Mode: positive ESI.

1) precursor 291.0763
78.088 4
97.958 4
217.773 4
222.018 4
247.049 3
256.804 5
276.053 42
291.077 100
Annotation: Ranked ion formulas (unconfirmed): C9H15N4O5S+ 0.19; C17H11N2O3+ 0.09. tR 16.0 min.

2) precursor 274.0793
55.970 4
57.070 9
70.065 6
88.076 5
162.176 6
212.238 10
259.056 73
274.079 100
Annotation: Ranked ion formulas (unconfirmed): C16H14ClFN+ 0.59. The first would be C16H13ClFN as [M+H]+. Under C16H14ClFN+: peaks explained: 70.065 C4H8N+, 57.070 C4H9+. tR 16.4 min.

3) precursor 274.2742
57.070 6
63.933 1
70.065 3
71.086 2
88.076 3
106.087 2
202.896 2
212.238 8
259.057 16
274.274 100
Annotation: The ion is C16H36NO2+. Confidence 0.97. tR 16.4 min.
Peak assignments: m/z 274.274 C16H36NO2+ (precursor) | m/z 212.238 C14H30N+ (loss of C2H6O2) | m/z 106.087 C4H12NO2+ | m/z 88.076 C4H10NO+ | m/z 71.086 C5H11+ | m/z 70.065 C4H8N+ | m/z 57.070 C4H9+

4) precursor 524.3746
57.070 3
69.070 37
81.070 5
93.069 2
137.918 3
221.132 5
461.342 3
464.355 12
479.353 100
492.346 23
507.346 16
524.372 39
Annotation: Ranked ion formulas (unconfirmed): C33H50NO4+ 0.72. Under C33H50NO4+: main product ions: 507.346 C33H47O4+, 479.353 C32H47O3+, 221.132 C17H17+, 81.070 C6H9+, 69.070 C5H9+. Neutral losses: CH3NO to 479.353, C2H4O2 to 464.355. tR 20.8 min.

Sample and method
Sample origin: Camellia sinensis
MS platform: Thermo Q-Exactive Focus
This injection: material: dark tea leaves
Study: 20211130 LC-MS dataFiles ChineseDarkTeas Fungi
Keywords: Chinese dark teas, fungi
